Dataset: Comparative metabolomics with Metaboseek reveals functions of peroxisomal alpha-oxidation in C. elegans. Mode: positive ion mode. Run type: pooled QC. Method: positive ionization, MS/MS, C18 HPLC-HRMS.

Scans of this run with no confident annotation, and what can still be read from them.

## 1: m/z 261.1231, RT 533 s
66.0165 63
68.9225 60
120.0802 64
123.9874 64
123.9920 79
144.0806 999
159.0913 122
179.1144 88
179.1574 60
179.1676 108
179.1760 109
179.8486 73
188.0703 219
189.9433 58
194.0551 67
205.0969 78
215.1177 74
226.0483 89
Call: Ion formula probably C14H17N2O3+.
Peaks: 215.1177: C13H15N2O+ loss of CH2O2; 205.0969: C11H13N2O2+ loss of C3H4O; 188.0703: C11H10NO2+ loss of C3H7NO; 159.0913: C10H11N2+ loss of C4H6O3; 144.0806: C10H10N+ loss of C4H7NO3; 120.0802: C8H10N+ loss of C6H7NO3

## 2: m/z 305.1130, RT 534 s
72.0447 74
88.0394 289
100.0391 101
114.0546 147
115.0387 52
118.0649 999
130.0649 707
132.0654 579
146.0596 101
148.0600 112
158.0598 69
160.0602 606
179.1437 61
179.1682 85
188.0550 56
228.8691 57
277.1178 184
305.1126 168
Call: Mass differences fit CO to 277.1178. Ranked ion formulas (unconfirmed): C15H17N2O5+ 0.88. If right, neutral C15H16N2O5, [M+H]+. Under C15H17N2O5+: fragment formulas: 277.1178 C14H17N2O4+, 188.0550 C7H10NO5+, 160.0602 C6H10NO4+, 158.0598 C10H8NO+, 148.0600 C5H10NO4+, 146.0596 C9H8NO+, 132.0654 C5H10NO3+, 130.0649 C9H8N+, 118.0649 C8H8N+, 115.0387 C5H7O3+, 114.0546 C5H8NO2+, 100.0391 C4H6NO2+, 88.0394 C3H6NO2+, 72.0447 C3H6NO+.

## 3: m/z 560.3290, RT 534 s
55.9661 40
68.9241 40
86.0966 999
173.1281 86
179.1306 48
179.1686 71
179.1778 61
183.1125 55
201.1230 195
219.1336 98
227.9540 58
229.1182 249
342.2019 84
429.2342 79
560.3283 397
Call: By mass alone: 173.1281 C8H17N2O2+, 86.0966 C5H12N+.

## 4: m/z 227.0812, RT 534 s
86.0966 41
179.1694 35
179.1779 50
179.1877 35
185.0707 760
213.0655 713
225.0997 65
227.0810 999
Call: Likely formula C13H10N2O2 ([M+H]+, ion C13H11N2O2+). A better scan would help confirm this.
Peaks: 227.0810: precursor; 213.0655: C12H9N2O2+ loss of CH2; 185.0707: C11H9N2O+ loss of C2H2O
Ranked candidates for C13H10N2O2 [M+H]+: 35% methyl 9H-pyrido[3,4-b]indole-3-carboxylate, COC(=O)c1cc2c(cn1)[nH]c1ccccc12; 11% COC(=O)c1nccc2c1[nH]c1ccccc12; 54% not listed

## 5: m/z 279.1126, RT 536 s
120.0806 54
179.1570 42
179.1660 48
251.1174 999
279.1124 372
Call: Mass differences fit CO to 251.1174. By mass alone: 120.0806 C8H10N+. Ranked ion formulas (unconfirmed): C17H15N2O2+ 0.28.

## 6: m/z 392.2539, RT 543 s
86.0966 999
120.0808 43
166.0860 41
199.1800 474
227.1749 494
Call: Tentatively Leu-Leu-Phe, CC(C)CC(N)C(=O)NC(CC(C)C)C(=O)NC(Cc1ccccc1)C(=O)O or a related isomer (C21H33N3O4, [M+H]+). Class: Polypeptides.
Peaks: 227.1749: C12H23N2O2+ loss of C9H11NO2; 199.1800: C11H23N2O+ loss of C10H11NO3; 166.0860: C9H12NO2+; 120.0808: C8H10N+; 86.0966: C5H12N+
Ranked candidates for C21H33N3O4 [M+H]+: 21% Leu-Leu-Phe, CC(C)CC(N)C(=O)NC(CC(C)C)C(=O)NC(Cc1ccccc1)C(=O)O; 5% Ile-Leu-Phe, CCC(C)C(N)C(=O)NC(CC(C)C)C(=O)NC(Cc1ccccc1)C(=O)O; 5% Leu-Ile-Phe, CCC(C)C(NC(=O)C(N)CC(C)C)C(=O)NC(Cc1ccccc1)C(=O)O; 4% Ile-Ile-Phe, CCC(C)C(N)C(=O)NC(C(=O)NC(Cc1ccccc1)C(=O)O)C(C)CC; 65% not listed

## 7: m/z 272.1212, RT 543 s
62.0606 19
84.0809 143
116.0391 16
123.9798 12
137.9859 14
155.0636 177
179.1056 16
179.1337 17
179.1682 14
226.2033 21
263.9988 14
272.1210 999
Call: Ranked ion formulas (unconfirmed): C15H18N3S+ 0.52. If right, neutral C15H17N3S, [M+H]+. Under C15H18N3S+: main product ions: 155.0636 C7H11N2S+, 84.0809 C5H10N+.

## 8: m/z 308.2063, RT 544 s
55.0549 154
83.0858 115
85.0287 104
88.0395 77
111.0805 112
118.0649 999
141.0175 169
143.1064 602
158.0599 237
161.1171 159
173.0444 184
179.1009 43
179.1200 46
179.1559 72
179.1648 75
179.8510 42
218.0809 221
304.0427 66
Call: Ranked ion formulas (unconfirmed): C14H30NO6+ 0.68. Under C14H30NO6+: main product ions: 161.1171 C8H17O3+, 143.1064 C8H15O2+, 141.0175 C6H5O4+, 111.0805 C7H11O+, 85.0287 C4H5O2+, 83.0858 C6H11+, 55.0549 C4H7+.
